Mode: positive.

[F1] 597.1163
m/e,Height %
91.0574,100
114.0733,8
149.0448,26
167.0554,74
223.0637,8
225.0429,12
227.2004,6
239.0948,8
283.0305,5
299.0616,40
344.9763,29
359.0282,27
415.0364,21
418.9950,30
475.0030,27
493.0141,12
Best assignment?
Likely siloxane background ion. tR 635 s.

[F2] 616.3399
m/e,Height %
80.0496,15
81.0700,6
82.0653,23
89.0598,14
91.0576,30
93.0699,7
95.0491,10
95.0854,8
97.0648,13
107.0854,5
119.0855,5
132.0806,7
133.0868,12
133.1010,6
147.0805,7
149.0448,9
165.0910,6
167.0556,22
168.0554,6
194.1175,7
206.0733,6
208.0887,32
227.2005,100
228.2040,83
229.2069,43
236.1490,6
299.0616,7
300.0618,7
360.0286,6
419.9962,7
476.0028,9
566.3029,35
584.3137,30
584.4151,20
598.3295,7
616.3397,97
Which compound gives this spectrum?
Precursor loses CH4O to 584.3137. Fragments with one fitting formula: 149.0448 C5H9O5+, 97.0648 C6H9O+, 95.0854 C7H11+, 95.0491 C6H7O+, 93.0699 C7H9+, 89.0598 C4H9O2+, 82.0653 C5H8N+, 80.0496 C5H6N+. Formula: undetermined. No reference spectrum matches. tR 635 s.

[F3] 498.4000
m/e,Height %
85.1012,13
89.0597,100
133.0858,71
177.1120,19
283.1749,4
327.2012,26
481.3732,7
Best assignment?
Main product ions: 481.3732 C25H53O8+, 327.2012 C14H31O8+, 177.1120 C8H17O4+, 133.0858 C6H13O3+, 89.0597 C4H9O2+, 85.1012 C6H13+. [M+NH4]+ of C25H52O8; a weak lead is CCCCCCCCCCCOCCOCCOCCOCCOCCOCCOCCO or something close to it. tR 636 s.
Structure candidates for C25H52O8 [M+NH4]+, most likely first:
CCCCCCCCCCCOCCOCCOCCOCCOCCOCCOCCO (55%)
something else (45%)

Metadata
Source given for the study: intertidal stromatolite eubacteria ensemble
Acquired on: Q Exactive
Preparation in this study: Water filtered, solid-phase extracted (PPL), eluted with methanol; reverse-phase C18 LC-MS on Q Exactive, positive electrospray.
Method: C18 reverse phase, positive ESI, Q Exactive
Site: S7
Material: pool water (dissolved organic matter)
Extract: methanol (100%)
Setting: stromatolite barrage pool
Study: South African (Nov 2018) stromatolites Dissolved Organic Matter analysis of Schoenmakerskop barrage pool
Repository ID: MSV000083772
